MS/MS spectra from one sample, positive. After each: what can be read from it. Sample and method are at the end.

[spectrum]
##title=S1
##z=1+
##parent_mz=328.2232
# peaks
70.065 = 90 (C4H8N+)
72.081 = 59 (C4H10N+)
86.096 = 91 (C5H12N+)
116.071 = 100 (C5H10NO2+)
169.134 = 9 (C9H17N2O+ loss of C7H13NO3)
185.165 = 86 (C10H21N2O+ loss of C6H9NO3)
213.160 = 33 (C11H21N2O2+ loss of C5H9NO2)
215.139 = 40 (C10H19N2O3+ loss of C6H11NO)
229.155 = 39 (C11H21N2O3+ loss of C5H9NO)
328.223 = 12 (C16H30N3O4+ precursor)
Call: Tentatively Leu-Val-Pro, CC(C)CC(N)C(=O)NC(C(=O)N1CCCC1C(=O)O)C(C)C or a related isomer (C16H29N3O4, [M+H]+). Confidence 0.52. Observed at 4.5 min.
Ranked candidates for C16H29N3O4 [M+H]+: Ile-Val-Pro, CCC(C)C(N)C(=O)NC(C(=O)N1CCCC1C(=O)O)C(C)C, p=0.14; Leu-Val-Pro, CC(C)CC(N)C(=O)NC(C(=O)N1CCCC1C(=O)O)C(C)C, p=0.06; Val-Ile-Pro, CCC(C)C(NC(=O)C(N)C(C)C)C(=O)N1CCCC1C(=O)O, p=0.06; other, p=0.74

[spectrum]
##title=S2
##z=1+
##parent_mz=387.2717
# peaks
70.065 = 32 (C4H8N+)
72.081 = 5 (C4H10N+)
112.087 = 12 (C5H10N3+)
157.109 = 6 (C6H13N4O+)
169.134 = 8 (C9H17N2O+)
211.155 = 19 (C10H19N4O+ loss of C7H16N2O3)
257.161 = 7 (C11H21N4O3+ loss of C6H14N2O)
274.188 = 15 (C11H24N5O3+ loss of C6H11NO)
370.245 = 10 (C17H32N5O4+ loss of NH3)
387.272 = 100 (C17H35N6O4+ precursor)
Call: Likely formula C17H34N6O4 ([M+H]+, ion C17H35N6O4+). Class: Polypeptides. Confidence 0.97. Observed at 4.5 min.
Ranked candidates for C17H34N6O4 [M+H]+: Arg-Val-Ile, CCC(C)C(NC(=O)C(NC(=O)C(N)CCCN=C(N)N)C(C)C)C(=O)O, p=0.17; Arg-Val-Leu, CC(C)CC(NC(=O)C(NC(=O)C(N)CCCN=C(N)N)C(C)C)C(=O)O, p=0.09; other, p=0.74

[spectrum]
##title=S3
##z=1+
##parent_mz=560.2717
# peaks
120.081 = 24 (C8H10N+)
141.102 = 19 (C7H13N2O+)
169.097 = 26 (C8H13N2O2+)
217.134 = 6 (C13H17N2O+)
245.113 = 100 (C10H17N2O5+)
298.155 = 4 (C17H20N3O2+)
316.166 = 12 (C17H22N3O3+)
392.182 = 22 (C19H26N3O6+ loss of C8H12N2O2)
560.272 = 76 (C27H38N5O8+ precursor)
Call: [M+H]+ of C27H37N5O8; probably CC(N)C(=O)N1CCCC1C(=O)NC(Cc1ccccc1)C(=O)N1CCCC1C(=O)NC(CCC(=O)O)C(=O)O or a near isomer. Class: Polypeptides. Confidence 0.77. Observed at 4.6 min.
Ranked candidates for C27H37N5O8 [M+H]+: CC(N)C(=O)N1CCCC1C(=O)NC(Cc1ccccc1)C(=O)N1CCCC1C(=O)NC(CCC(=O)O)C(=O)O, p=0.77; other, p=0.23

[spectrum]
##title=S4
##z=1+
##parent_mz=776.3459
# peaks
136.076 = 31 (C8H10NO+)
197.129 = 37 (C10H17N2O2+)
203.103 = 100
204.106 = 43
340.151 = 48
341.154 = 44 (C24H21O2+)
411.188 = 57
412.191 = 72
413.193 = 60 (C20H25N6O4+)
576.257 = 42
Call: Likely formula C35H49N7O13 ([M+H]+, ion C35H50N7O13+). Confidence 0.89. Observed at 4.8 min.

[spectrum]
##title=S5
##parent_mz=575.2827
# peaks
120.081 = 30 (C8H10N+)
216.098 = 9 (C8H14N3O4+)
217.082 = 6
217.134 = 35 (C13H17N2O+)
226.119 = 15 (C10H16N3O3+)
245.129 = 27 (C14H17N2O2+)
331.162 = 35 (C13H23N4O6+)
428.215 = 44
470.240 = 7
575.283 = 100 (C27H39N6O8+ precursor)
Call: [M+H]+ of C27H38N6O8; probably NC(=O)CCC(NC(=O)C1CCCN1C(=O)C1CCCN1C(=O)C(N)Cc1ccccc1)C(=O)NC(CO)C(=O)O or a near isomer. Class: Polypeptides. Confidence 0.79. Observed at 4.8 min.
Ranked candidates for C27H38N6O8 [M+H]+: NC(=O)CCC(NC(=O)C1CCCN1C(=O)C1CCCN1C(=O)C(N)Cc1ccccc1)C(=O)NC(CO)C(=O)O, p=0.79; other, p=0.21

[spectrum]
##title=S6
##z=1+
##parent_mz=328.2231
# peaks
70.065 = 70 (C4H8N+)
72.081 = 14 (C4H10N+)
86.096 = 5 (C5H12N+)
169.134 = 14 (C9H17N2O+ loss of C7H13NO3)
183.149 = 6 (C10H19N2O+ loss of C6H11NO3)
197.129 = 15 (C10H17N2O2+ loss of C6H13NO2)
229.155 = 100 (C11H21N2O3+ loss of C5H9NO)
328.223 = 17 (C16H30N3O4+ precursor)
Call: Tentatively Diprotin B, CC(C)CC(NC(=O)C1CCCN1C(=O)C(N)C(C)C)C(=O)O or a related isomer (C16H29N3O4, [M+H]+). Confidence 0.52. Observed at 4.6 min.
Ranked candidates for C16H29N3O4 [M+H]+: Diprotin B, CC(C)CC(NC(=O)C1CCCN1C(=O)C(N)C(C)C)C(=O)O, p=0.30; CCC(C)C(NC(=O)C1CCCN1C(=O)C(N)C(C)C)C(=O)O, p=0.11; other, p=0.59

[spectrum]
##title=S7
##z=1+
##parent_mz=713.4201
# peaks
84.081 = 16 (C5H10N+)
115.087 = 33 (C5H11N2O+)
129.103 = 18
198.125 = 16
226.120 = 100
227.124 = 40
339.205 = 24 (C21H27N2O2+)
340.208 = 24
486.260 = 41
487.263 = 76 (C19H35N8O7+)
Call: Tentative composition C32H57N8O10+. Confidence 0.77. Observed at 4.8 min.

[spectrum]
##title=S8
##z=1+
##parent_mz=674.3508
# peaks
130.050 = 8 (C5H8NO3+)
147.077 = 17 (C5H11N2O3+)
227.103 = 4
233.129 = 11 (C13H17N2O2+)
244.129 = 100
261.124 = 8 (C14H17N2O3+)
268.166 = 4 (C13H22N3O3+)
504.246 = 59
674.351 = 9 (C32H48N7O9+ precursor)
Call: Tentatively CC(N)C(=O)NC(C(=O)N1CCCC1C(=O)NC(Cc1ccc(O)cc1)C(=O)N1CCCC1C(=O)NC(CCC(N)=O)C(=O)O)C(C)C or a related isomer (C32H47N7O9, [M+H]+). Confidence 0.52. Observed at 4.8 min.
Ranked candidates for C32H47N7O9 [M+H]+: CC(N)C(=O)NC(C(=O)N1CCCC1C(=O)NC(Cc1ccc(O)cc1)C(=O)N1CCCC1C(=O)NC(CCC(N)=O)C(=O)O)C(C)C, p=0.52; other, p=0.48

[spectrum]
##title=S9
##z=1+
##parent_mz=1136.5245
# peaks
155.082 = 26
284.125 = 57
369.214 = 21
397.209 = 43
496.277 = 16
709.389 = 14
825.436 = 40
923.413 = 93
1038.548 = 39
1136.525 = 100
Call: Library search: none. No confident formula. Losses from the precursor: H3PO4 to 1038.548. Low-mass fragments fit 155.082 C7H11N2O2+. Observed at 4.5 min.

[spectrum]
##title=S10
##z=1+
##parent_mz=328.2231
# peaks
70.065 = 100 (C4H8N+)
72.081 = 16 (C4H10N+)
86.096 = 5 (C5H12N+)
169.134 = 7 (C9H17N2O+ loss of C7H13NO3)
197.129 = 9 (C10H17N2O2+ loss of C6H13NO2)
215.139 = 12 (C10H19N2O3+ loss of C6H11NO)
229.155 = 67 (C11H21N2O3+ loss of C5H9NO)
328.224 = 12 (C16H30N3O4+ precursor)
Call: Tentatively Diprotin B, CC(C)CC(NC(=O)C1CCCN1C(=O)C(N)C(C)C)C(=O)O or a related isomer (C16H29N3O4, [M+H]+). Class: Carboxylic acids and derivatives. Confidence 0.52. Observed at 4.8 min.
Ranked candidates for C16H29N3O4 [M+H]+: Diprotin B, CC(C)CC(NC(=O)C1CCCN1C(=O)C(N)C(C)C)C(=O)O, p=0.30; CCC(C)C(NC(=O)C1CCCN1C(=O)C(N)C(C)C)C(=O)O, p=0.11; other, p=0.59

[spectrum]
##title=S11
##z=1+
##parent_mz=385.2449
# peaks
70.065 = 84 (C4H8N+)
71.069 = 21
86.096 = 15 (C5H12N+)
127.087 = 23 (C6H11N2O+)
155.082 = 19 (C7H11N2O2+)
156.085 = 11
215.139 = 91 (C10H19N2O3+ loss of C8H14N2O2)
216.143 = 100
272.161 = 13 (C12H22N3O4+ loss of C6H11NO)
273.164 = 26
Call: Likely formula C18H32N4O5 ([M+H]+, ion C18H33N4O5+). Confidence 1.00. Observed at 4.9 min.
Ranked candidates for C18H32N4O5 [M+H]+: CC(C)CC(N)C(=O)NCC(=O)N1CCCC1C(=O)NC(C(=O)O)C(C)C (in silico), p=0.06; CCC(C)C(N)C(=O)NCC(=O)N1CCCC1C(=O)NC(C(=O)O)C(C)C (in silico), p=0.04; other, p=0.90

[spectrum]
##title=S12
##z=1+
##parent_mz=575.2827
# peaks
115.087 = 6 (C5H11N2O+)
120.081 = 26 (C8H10N+)
216.098 = 7 (C8H14N3O4+)
217.134 = 33 (C13H17N2O+)
226.119 = 16 (C10H16N3O3+)
245.129 = 27 (C14H17N2O2+)
331.162 = 37 (C13H23N4O6+)
428.214 = 46 (C18H30N5O7+ loss of C9H9NO)
470.240 = 7 (C24H32N5O5+ loss of C3H7NO3)
575.283 = 100 (C27H39N6O8+ precursor)
Call: [M+H]+ of C27H38N6O8; probably NC(=O)CCC(NC(=O)C1CCCN1C(=O)C1CCCN1C(=O)C(N)Cc1ccccc1)C(=O)NC(CO)C(=O)O or a near isomer. Confidence 0.79. Observed at 4.7 min.
Ranked candidates for C27H38N6O8 [M+H]+: NC(=O)CCC(NC(=O)C1CCCN1C(=O)C1CCCN1C(=O)C(N)Cc1ccccc1)C(=O)NC(CO)C(=O)O, p=0.79; other, p=0.21

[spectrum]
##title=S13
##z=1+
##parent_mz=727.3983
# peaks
155.082 = 22 (C7H11N2O2+)
284.124 = 42
285.128 = 23
369.214 = 10
370.217 = 10 (C26H28NO+)
397.209 = 15
398.212 = 19
514.287 = 45 (C23H40N5O8+)
515.291 = 100
611.323 = 9
Call: Likely formula C32H54N8O11 ([M+H]+, ion C32H55N8O11+). A better scan would help confirm this. Confidence 0.89. Observed at 4.7 min.

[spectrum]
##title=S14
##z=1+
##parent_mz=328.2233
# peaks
70.065 = 83 (C4H8N+)
72.081 = 22 (C4H10N+)
86.096 = 17 (C5H12N+)
116.071 = 19 (C5H10NO2+)
169.134 = 12 (C9H17N2O+ loss of C7H13NO3)
185.165 = 13 (C10H21N2O+ loss of C6H9NO3)
197.129 = 13 (C10H17N2O2+ loss of C6H13NO2)
213.160 = 4 (C11H21N2O2+ loss of C5H9NO2)
229.155 = 100 (C11H21N2O3+ loss of C5H9NO)
328.223 = 13 (C16H30N3O4+ precursor)
Call: Tentatively Diprotin B, CC(C)CC(NC(=O)C1CCCN1C(=O)C(N)C(C)C)C(=O)O or a related isomer (C16H29N3O4, [M+H]+). Confidence 0.52. Observed at 4.6 min.
Ranked candidates for C16H29N3O4 [M+H]+: Diprotin B, CC(C)CC(NC(=O)C1CCCN1C(=O)C(N)C(C)C)C(=O)O, p=0.30; CCC(C)C(NC(=O)C1CCCN1C(=O)C(N)C(C)C)C(=O)O, p=0.11; other, p=0.59

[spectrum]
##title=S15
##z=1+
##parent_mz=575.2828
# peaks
120.081 = 24 (C8H10N+)
129.102 = 7 (C6H13N2O+)
216.098 = 6 (C8H14N3O4+)
217.133 = 22 (C13H17N2O+)
226.118 = 10 (C10H16N3O3+)
245.128 = 24 (C14H17N2O2+)
331.161 = 35 (C13H23N4O6+)
428.214 = 34 (C18H30N5O7+ loss of C9H9NO)
470.240 = 7 (C24H32N5O5+ loss of C3H7NO3)
575.282 = 100 (C27H39N6O8+ precursor)
Call: [M+H]+ of C27H38N6O8; probably NC(=O)CCC(NC(=O)C1CCCN1C(=O)C1CCCN1C(=O)C(N)Cc1ccccc1)C(=O)NC(CO)C(=O)O or a near isomer. Confidence 0.77. Observed at 4.6 min.
Ranked candidates for C27H38N6O8 [M+H]+: NC(=O)CCC(NC(=O)C1CCCN1C(=O)C1CCCN1C(=O)C(N)Cc1ccccc1)C(=O)NC(CO)C(=O)O, p=0.77; other, p=0.23

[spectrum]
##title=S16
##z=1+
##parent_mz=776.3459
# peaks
136.076 = 17 (C8H10NO+)
197.129 = 24 (C10H17N2O2+)
203.103 = 90
204.106 = 23
340.151 = 17
411.188 = 100 (C18H27N4O7+)
412.191 = 96 (C27H26NO3+)
547.259 = 34
574.251 = 16 (C27H36N5O9+)
575.254 = 59 (C24H39N4O12+)
Call: Likely formula C35H49N7O13 ([M+H]+, ion C35H50N7O13+). Confidence 0.86. Observed at 4.8 min.

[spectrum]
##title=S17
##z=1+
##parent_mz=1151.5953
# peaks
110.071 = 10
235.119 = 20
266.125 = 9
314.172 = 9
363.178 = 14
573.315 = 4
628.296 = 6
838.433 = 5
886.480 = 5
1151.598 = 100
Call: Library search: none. No confident formula. Low-mass fragments fit 110.071 C5H8N3+. Possible markers: 110.071 (histidine immonium). Observed at 4.9 min.

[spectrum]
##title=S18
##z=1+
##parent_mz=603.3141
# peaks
130.050 = 10 (C5H8NO3+)
136.076 = 14 (C8H10NO+)
147.077 = 23 (C5H11N2O3+)
169.134 = 12 (C9H17N2O+)
197.129 = 16 (C10H17N2O2+)
227.103 = 7
233.129 = 7 (C13H17N2O2+)
244.129 = 100 (C10H18N3O4+)
407.193 = 15 (C19H27N4O6+ loss of C10H16N2O2)
603.314 = 96 (C29H43N6O8+ precursor)
Call: [M+H]+ of C29H42N6O8; probably CC(C)C(N)C(=O)N1CCCC1C(=O)NC(Cc1ccc(O)cc1)C(=O)N1CCCC1C(=O)NC(CCC(N)=O)C(=O)O or a near isomer. Confidence 0.78. Observed at 4.6 min.
Ranked candidates for C29H42N6O8 [M+H]+: CC(C)C(N)C(=O)N1CCCC1C(=O)NC(Cc1ccc(O)cc1)C(=O)N1CCCC1C(=O)NC(CCC(N)=O)C(=O)O, p=0.78; other, p=0.22

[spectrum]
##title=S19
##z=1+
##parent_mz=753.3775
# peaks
115.087 = 20 (C5H11N2O+)
226.119 = 76 (C10H16N3O3+)
338.135 = 9 (C16H16N7O2+)
355.162 = 61 (C16H19N8O2+)
396.225 = 13
454.231 = 11
455.215 = 17 (C21H27N8O4+)
472.241 = 100
507.258 = 22 (C27H39O9+)
636.300 = 44
Call: Likely formula C33H52N8O12 ([M+H]+, ion C33H53N8O12+). Confidence 0.87. Observed at 4.4 min.

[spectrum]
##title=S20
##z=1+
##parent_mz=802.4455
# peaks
147.077 = 7 (C5H11N2O3+)
233.129 = 4 (C13H17N2O2+)
244.129 = 46
261.124 = 4 (C14H17N2O3+)
281.198 = 4 (C14H25N4O2+)
299.208 = 3 (C14H27N4O3+)
407.193 = 3
504.246 = 13
559.325 = 8
802.446 = 100 (C38H60N9O10+ precursor)
Call: Tentatively CC(NC(=O)C(N)CCCCN)C(=O)NC(C(=O)N1CCCC1C(=O)NC(Cc1ccc(O)cc1)C(=O)N1CCCC1C(=O)NC(CCC(N)=O)C(=O)O)C(C)C or a related isomer (C38H59N9O10, [M+H]+). Confidence 0.55. Observed at 4.8 min.
Ranked candidates for C38H59N9O10 [M+H]+: CC(NC(=O)C(N)CCCCN)C(=O)NC(C(=O)N1CCCC1C(=O)NC(Cc1ccc(O)cc1)C(=O)N1CCCC1C(=O)NC(CCC(N)=O)C(=O)O)C(C)C, p=0.55; other, p=0.45

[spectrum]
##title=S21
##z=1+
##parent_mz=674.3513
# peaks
130.050 = 10 (C5H8NO3+)
147.077 = 23 (C5H11N2O3+)
227.103 = 6
233.129 = 11 (C13H17N2O2+)
234.132 = 8
244.129 = 100
245.133 = 43
261.124 = 8 (C14H17N2O3+)
504.246 = 18 (C24H34N5O7+ loss of C8H14N2O2)
505.249 = 49 (C19H35N7O9+•)
Call: Tentatively CC(N)C(=O)NC(C(=O)N1CCCC1C(=O)NC(Cc1ccc(O)cc1)C(=O)N1CCCC1C(=O)NC(CCC(N)=O)C(=O)O)C(C)C or a related isomer (C32H47N7O9, [M+H]+). Confidence 0.51. Observed at 4.9 min.
Ranked candidates for C32H47N7O9 [M+H]+: CC(N)C(=O)NC(C(=O)N1CCCC1C(=O)NC(Cc1ccc(O)cc1)C(=O)N1CCCC1C(=O)NC(CCC(N)=O)C(=O)O)C(C)C, p=0.35; other, p=0.65

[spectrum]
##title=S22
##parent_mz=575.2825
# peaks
115.087 = 9 (C5H11N2O+)
120.081 = 53 (C8H10N+)
216.098 = 14 (C8H14N3O4+)
217.082 = 9
217.134 = 48 (C13H17N2O+)
226.119 = 23 (C10H16N3O3+)
245.129 = 33 (C14H17N2O2+)
331.162 = 49
428.215 = 64
575.284 = 100 (C27H39N6O8+ precursor)
Call: [M+H]+ of C27H38N6O8; probably NC(=O)CCC(NC(=O)C1CCCN1C(=O)C1CCCN1C(=O)C(N)Cc1ccccc1)C(=O)NC(CO)C(=O)O or a near isomer. Confidence 0.78. Observed at 4.9 min.
Ranked candidates for C27H38N6O8 [M+H]+: NC(=O)CCC(NC(=O)C1CCCN1C(=O)C1CCCN1C(=O)C(N)Cc1ccccc1)C(=O)NC(CO)C(=O)O, p=0.78; other, p=0.22

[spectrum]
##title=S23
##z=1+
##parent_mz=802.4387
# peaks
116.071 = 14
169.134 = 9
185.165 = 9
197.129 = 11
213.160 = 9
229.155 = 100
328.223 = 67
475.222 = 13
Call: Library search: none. No confident formula. Low-mass fragments fit 169.134 C9H17N2O+, 116.071 C5H10NO2+. Observed at 4.6 min.

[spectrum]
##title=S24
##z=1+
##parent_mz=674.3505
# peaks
130.050 = 8 (C5H8NO3+)
147.077 = 19 (C5H11N2O3+)
233.129 = 12 (C13H17N2O2+)
234.132 = 10
244.129 = 100
245.133 = 68 (C19H17+)
246.135 = 29
504.246 = 12 (C24H34N5O7+ loss of C8H14N2O2)
505.249 = 38 (C19H35N7O9+•)
506.252 = 67
Call: Tentatively CC(N)C(=O)NC(C(=O)N1CCCC1C(=O)NC(Cc1ccc(O)cc1)C(=O)N1CCCC1C(=O)NC(CCC(N)=O)C(=O)O)C(C)C or a related isomer (C32H47N7O9, [M+H]+). Confidence 0.50. Observed at 4.9 min.
Ranked candidates for C32H47N7O9 [M+H]+: CC(N)C(=O)NC(C(=O)N1CCCC1C(=O)NC(Cc1ccc(O)cc1)C(=O)N1CCCC1C(=O)NC(CCC(N)=O)C(=O)O)C(C)C, p=0.35; other, p=0.65

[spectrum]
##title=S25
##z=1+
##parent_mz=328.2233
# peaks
70.065 = 93 (C4H8N+)
72.081 = 18 (C4H10N+)
169.134 = 12 (C9H17N2O+ loss of C7H13NO3)
197.129 = 13 (C10H17N2O2+ loss of C6H13NO2)
215.139 = 6 (C10H19N2O3+ loss of C6H11NO)
229.155 = 100 (C11H21N2O3+ loss of C5H9NO)
328.223 = 17 (C16H30N3O4+ precursor)
Call: Tentatively Diprotin B, CC(C)CC(NC(=O)C1CCCN1C(=O)C(N)C(C)C)C(=O)O or a related isomer (C16H29N3O4, [M+H]+). Confidence 0.52. Observed at 4.8 min.
Ranked candidates for C16H29N3O4 [M+H]+: Diprotin B, CC(C)CC(NC(=O)C1CCCN1C(=O)C(N)C(C)C)C(=O)O, p=0.30; CCC(C)C(NC(=O)C1CCCN1C(=O)C(N)C(C)C)C(=O)O, p=0.11; other, p=0.59

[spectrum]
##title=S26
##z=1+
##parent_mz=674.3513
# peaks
130.050 = 6 (C5H8NO3+)
147.076 = 14 (C5H11N2O3+)
227.103 = 4 (C10H15N2O4+)
233.128 = 13 (C13H17N2O2+)
244.129 = 100 (C10H18N3O4+)
261.123 = 8 (C14H17N2O3+)
504.245 = 58 (C24H34N5O7+ loss of C8H14N2O2)
674.351 = 9 (C32H48N7O9+ precursor)
Call: Tentatively CC(N)C(=O)NC(C(=O)N1CCCC1C(=O)NC(Cc1ccc(O)cc1)C(=O)N1CCCC1C(=O)NC(CCC(N)=O)C(=O)O)C(C)C or a related isomer (C32H47N7O9, [M+H]+). Confidence 0.52. Observed at 4.9 min.
Ranked candidates for C32H47N7O9 [M+H]+: CC(N)C(=O)NC(C(=O)N1CCCC1C(=O)NC(Cc1ccc(O)cc1)C(=O)N1CCCC1C(=O)NC(CCC(N)=O)C(=O)O)C(C)C, p=0.52; other, p=0.48

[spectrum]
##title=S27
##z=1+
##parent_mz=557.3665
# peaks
84.081 = 29 (C5H10N+)
129.102 = 43 (C6H13N2O+)
230.150 = 33 (C10H20N3O3+)
256.166 = 12 (C12H22N3O3+)
311.208 = 14 (C15H27N4O3+)
329.219 = 36 (C15H29N4O4+)
341.255 = 11 (C17H33N4O3+)
369.250 = 29
442.303 = 97
557.367 = 100 (C26H49N6O7+ precursor)
Call: Tentatively CCC(C)C(NC(=O)C(NC(=O)C(CCCCN)NC(=O)C(N)C(C)O)C(C)C)C(=O)N1CCCC1C(=O)O or a related isomer (C26H48N6O7, [M+H]+). Confidence 0.51. Observed at 4.9 min.
Ranked candidates for C26H48N6O7 [M+H]+: CCC(C)C(NC(=O)C(NC(=O)C(CCCCN)NC(=O)C(N)C(C)O)C(C)C)C(=O)N1CCCC1C(=O)O, p=0.16; other, p=0.84

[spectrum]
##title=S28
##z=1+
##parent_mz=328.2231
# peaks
70.065 = 77 (C4H8N+)
72.081 = 15 (C4H10N+)
169.134 = 12 (C9H17N2O+ loss of C7H13NO3)
197.129 = 14 (C10H17N2O2+ loss of C6H13NO2)
229.155 = 100 (C11H21N2O3+ loss of C5H9NO)
328.223 = 15 (C16H30N3O4+ precursor)
Call: Tentatively Diprotin B, CC(C)CC(NC(=O)C1CCCN1C(=O)C(N)C(C)C)C(=O)O or a related isomer (C16H29N3O4, [M+H]+). Class: Carboxylic acids and derivatives. Confidence 0.52. Observed at 4.7 min.
Ranked candidates for C16H29N3O4 [M+H]+: Diprotin B, CC(C)CC(NC(=O)C1CCCN1C(=O)C(N)C(C)C)C(=O)O, p=0.30; CCC(C)C(NC(=O)C1CCCN1C(=O)C(N)C(C)C)C(=O)O, p=0.11; other, p=0.59

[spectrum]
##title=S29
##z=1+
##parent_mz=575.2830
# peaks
115.087 = 4 (C5H11N2O+)
120.081 = 23 (C8H10N+)
216.098 = 6 (C8H14N3O4+)
217.134 = 33 (C13H17N2O+)
226.119 = 15 (C10H16N3O3+)
245.129 = 29 (C14H17N2O2+)
331.162 = 39
428.215 = 48
470.240 = 7 (C24H32N5O5+ loss of C3H7NO3)
575.283 = 100 (C27H39N6O8+ precursor)
Call: [M+H]+ of C27H38N6O8; probably NC(=O)CCC(NC(=O)C1CCCN1C(=O)C1CCCN1C(=O)C(N)Cc1ccccc1)C(=O)NC(CO)C(=O)O or a near isomer. Class: Polypeptides. Confidence 0.78. Observed at 4.7 min.
Ranked candidates for C27H38N6O8 [M+H]+: NC(=O)CCC(NC(=O)C1CCCN1C(=O)C1CCCN1C(=O)C(N)Cc1ccccc1)C(=O)NC(CO)C(=O)O, p=0.78; other, p=0.22

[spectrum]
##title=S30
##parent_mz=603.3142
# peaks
84.081 = 11 (C5H10N+)
136.076 = 5 (C8H10NO+)
147.076 = 9 (C5H11N2O3+)
169.133 = 4 (C9H17N2O+)
197.129 = 5 (C10H17N2O2+)
229.155 = 5 (C11H21N2O3+)
244.129 = 39 (C10H18N3O4+)
375.170 = 5
407.193 = 7 (C19H27N4O6+ loss of C10H16N2O2)
603.315 = 100 (C29H43N6O8+ precursor)
Call: [M+H]+ of C29H42N6O8; probably CC(C)C(N)C(=O)N1CCCC1C(=O)NC(Cc1ccc(O)cc1)C(=O)N1CCCC1C(=O)NC(CCC(N)=O)C(=O)O or a near isomer. Confidence 0.75. Observed at 4.7 min.
Ranked candidates for C29H42N6O8 [M+H]+: CC(C)C(N)C(=O)N1CCCC1C(=O)NC(Cc1ccc(O)cc1)C(=O)N1CCCC1C(=O)NC(CCC(N)=O)C(=O)O, p=0.75; other, p=0.25

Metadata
MS platform: Orbitrap Fusion Lumos
Preparation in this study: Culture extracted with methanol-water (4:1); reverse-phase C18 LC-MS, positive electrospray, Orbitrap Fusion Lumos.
Material: culture
Extract: methanol-water (4:1)
Run type: medium control
Treatment: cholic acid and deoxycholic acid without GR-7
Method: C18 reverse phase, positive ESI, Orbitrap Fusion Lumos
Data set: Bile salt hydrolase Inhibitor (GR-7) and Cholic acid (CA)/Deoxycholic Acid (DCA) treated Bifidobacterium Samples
Keywords: Bifidobacterium, Bile Acids, GR-7
